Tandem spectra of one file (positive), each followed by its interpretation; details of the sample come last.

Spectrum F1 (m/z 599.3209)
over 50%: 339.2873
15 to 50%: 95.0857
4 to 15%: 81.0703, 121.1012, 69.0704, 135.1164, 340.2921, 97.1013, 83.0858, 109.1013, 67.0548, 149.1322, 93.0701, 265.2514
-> Ion formula C27H52O12P+; adduct and structure open. It comes off at 9.2 min.

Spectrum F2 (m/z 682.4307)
over 50%: 313.1783 [C20H25O3+]
15 to 50%: 253.1941 [C19H25+], 331.1878, 299.1988, 185.0950 [C13H13O+], 211.1479 [C16H19+]
4 to 15%: 203.1062 [C13H15O2+], 271.2049 [C19H27O+], 317.2091, 315.1952 [C20H27O3+], 269.1889 [C19H25O+], 314.1814, 316.1970, 297.1828
-> Tentative composition C40H60NO8+. This scan alone may not settle the call. It comes off at 9.4 min.

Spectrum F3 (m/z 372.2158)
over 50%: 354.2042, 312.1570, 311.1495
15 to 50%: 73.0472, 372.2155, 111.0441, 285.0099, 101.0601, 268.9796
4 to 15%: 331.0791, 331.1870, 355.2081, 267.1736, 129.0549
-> Tentative composition C22H30NO4+. It comes off at 9.2 min.

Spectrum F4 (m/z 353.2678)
over 50%: 95.0857 [C7H11+], 201.1630, 271.2045 [C19H27O+ loss of C2H10O3], 81.0702 [C6H9+], 253.1939 [C19H25+ loss of C2H12O4], 261.2203 [C18H29O+ loss of C3H8O3], 67.0548 [C5H7+], 109.1013 [C8H13+], 93.0701 [C7H9+], 243.2100 [C18H27+ loss of C3H10O4], 107.0855 [C8H11+], 121.1008 [C9H13+], 173.1319 [C13H17+ loss of C8H20O4]
15 to 50%: 272.2073
-> Likely the lipid MG 18:3 (C21H36O4, [M+H]+). It comes off at 9.2 min.

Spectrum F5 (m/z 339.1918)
over 50%: 253.1939 [C19H25+ loss of CH3NaO3]
15 to 50%: 321.2399, 95.0857 [C7H11+], 211.1473 [C16H19+ loss of C4H9NaO3], 299.1996 [C20H27O2+ loss of HNaO], 81.0701 [C6H9+], 303.2310, 69.0703 [C5H9+], 107.0855 [C8H11+], 265.1784, 321.1817 [C20H26NaO2+ loss of H2O]
4 to 15%: 179.1423 [C12H19O+ loss of C8H9NaO2], 83.0857 [C6H11+], 109.1012 [C8H13+]
-> Tentative composition C20H28NaO3+. It comes off at 9.4 min.
Structure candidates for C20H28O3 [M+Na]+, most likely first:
- CC(C)c1ccc2c(c1)C(O)CC1C(C)(C(=O)O)CCCC21C (0.11)
- something else (0.89)

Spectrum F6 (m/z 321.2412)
over 50%: 179.1420 [C12H19O+ loss of C8H14O2], 321.2408 [precursor], 251.1789 [C19H23+ loss of CH10O3]
15 to 50%: 173.0960 [C12H13O+ loss of C8H20O2], 195.1168, 265.1794 [C16H25O3+ loss of C4H8], 95.0856 [C7H11+], 303.2307 [C20H31O2+ loss of H2O], 145.1012 [C11H13+ loss of C9H20O3], 213.1024, 131.0855 [C10H11+ loss of C10H22O3], 257.1886 [C18H25O+ loss of C2H8O2], 157.1005 [C12H13+ loss of C8H20O3]
4 to 15%: 269.1886 [C19H25O+ loss of CH8O2]
-> C20H33O3+; most likely C20H32O3 as [M+H]+. No structure assigned. It comes off at 9.3 min.

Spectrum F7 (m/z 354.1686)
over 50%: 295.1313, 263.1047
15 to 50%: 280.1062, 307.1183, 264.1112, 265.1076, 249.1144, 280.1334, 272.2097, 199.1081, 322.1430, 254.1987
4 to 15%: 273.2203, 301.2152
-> Losses from the precursor: CH4O to 322.1430. It comes off at 9.2 min.

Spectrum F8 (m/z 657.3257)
over 50%: 322.1835, 321.1803 [C17H25N2O4+]
15 to 50%: 341.2077 [C17H29N2O5+], 340.1952, 177.0178 [C9H5O4+], 339.1928 [C20H25N3O2+•]
4 to 15%: 95.0859 [C7H11+], 199.1083 [C9H15N2O3+], 323.1898, 185.0961 [C13H13O+], 157.0641 [C11H9O+], 133.1012 [C10H13+], 58.0657 [C3H8N+], 69.0701 [C5H9+]
-> Tentative composition C37H45N4O7+. It comes off at 9.4 min.

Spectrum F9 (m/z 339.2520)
over 50%: 321.2406
15 to 50%: 303.2307 [C20H31O2+ loss of 2 H2O], 265.1786 [C16H25O3+ loss of C4H10O], 95.0857 [C7H11+], 81.0703 [C6H9+], 69.0704 [C5H9+], 179.1425 [C12H19O+ loss of C8H16O3], 275.2353, 265.2519 [C18H33O+ loss of C2H2O3], 109.1012 [C8H13+], 121.1011 [C9H13+], 83.0858 [C6H11+], 67.0547 [C5H7+], 293.2468 [C19H33O2+ loss of CH2O2]
-> C20H35O4+; most likely C20H34O4 as [M+H]+. No structure assigned. It comes off at 9.2 min.

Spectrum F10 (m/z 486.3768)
over 50%: 236.1483 [C10H22NO5+]
4 to 15%: 131.0495 [C9H7O+], 187.1126, 486.3782 [precursor], 468.3692 [C27H50NO5+ loss of H2O]
up to 4%: 90.0179, 282.2258, 480.2833, 122.9644, 291.6797, 256.7831, 279.2997, 81.0704, 151.8830
-> Tentative composition C27H52NO6+. It comes off at 9.3 min.

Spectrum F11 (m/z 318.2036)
over 50%: 255.1734 [C18H23O+ loss of CH5NO2]
15 to 50%: 109.1010 [C8H13+], 253.1943, 271.2051, 149.0959 [C10H13O+ loss of C9H15NO2]
4 to 15%: 211.1472 [C16H19+ loss of C3H9NO3], 173.0953 [C12H13O+ loss of C7H15NO2], 254.1979, 256.1776, 237.1630 [C18H21+ loss of CH7NO3], 95.0857 [C7H11+], 191.0701 [C11H11O3+ loss of C8H17N], 197.1318 [C15H17+ loss of C4H11NO3], 147.1166 [C11H15+ loss of C8H13NO3]
-> C19H28NO3+; most likely C19H24O3 as [M+NH4]+. No structure assigned. It comes off at 9.2 min.
Structure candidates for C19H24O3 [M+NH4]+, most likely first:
- Angustanoic acid G, CC(=O)c1ccc2c(c1)CCC1C(C)(C(=O)O)CCCC21C (0.22)
- something else (0.78)

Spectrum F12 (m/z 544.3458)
over 50%: 114.0548 [C5H8NO2+]
15 to 50%: 364.2832 [C22H38NO3+ loss of C6H12O6], 158.0439 [C6H8NO4+]
4 to 15%: 382.2947 [C22H40NO4+ loss of C6H10O5], 187.1111 [C13H15O+], 346.2708, 95.0856 [C7H11+], 109.1011 [C8H13+], 126.0551 [C6H8NO2+], 81.0704 [C6H9+], 505.3728, 119.1446, 137.0943
-> C28H50NO9+; most likely C28H49NO9 as [M+H]+. No structure assigned. Likely class: Fatty Acyls. It comes off at 9.2 min.

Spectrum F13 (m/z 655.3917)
over 50%: 321.1810 [C20H26NaO2+]
15 to 50%: 339.1904, 199.1069
4 to 15%: 270.1439, 322.1842, 58.0657, 355.1980, 282.1804, 197.1291, 86.0967
up to 4%: 398.2377, 128.0702, 313.1828, 242.1485
-> Tentative composition C40H56NaO6+. This scan alone may not settle the call. It comes off at 9.4 min.

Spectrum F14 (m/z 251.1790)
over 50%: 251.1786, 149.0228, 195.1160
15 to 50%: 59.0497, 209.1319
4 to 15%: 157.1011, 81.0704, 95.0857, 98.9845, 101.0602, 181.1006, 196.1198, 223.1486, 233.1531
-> Tentative composition C19H23+. May be an in-source fragment. It comes off at 9.2 min.

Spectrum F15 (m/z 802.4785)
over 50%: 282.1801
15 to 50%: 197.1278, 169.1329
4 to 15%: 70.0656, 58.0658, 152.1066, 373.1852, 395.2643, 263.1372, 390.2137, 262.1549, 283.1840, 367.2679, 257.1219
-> Small ions: 70.0656 C4H8N+, 58.0658 C3H8N+. It comes off at 9.3 min.

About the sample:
The study covers: Bacteria, Fungi
Acquired on: Q Exactive Plus
Preparation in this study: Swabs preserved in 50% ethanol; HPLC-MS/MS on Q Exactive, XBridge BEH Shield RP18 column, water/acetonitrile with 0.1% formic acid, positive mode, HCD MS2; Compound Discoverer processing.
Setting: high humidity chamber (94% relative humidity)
Material: building material coupon swab
Project: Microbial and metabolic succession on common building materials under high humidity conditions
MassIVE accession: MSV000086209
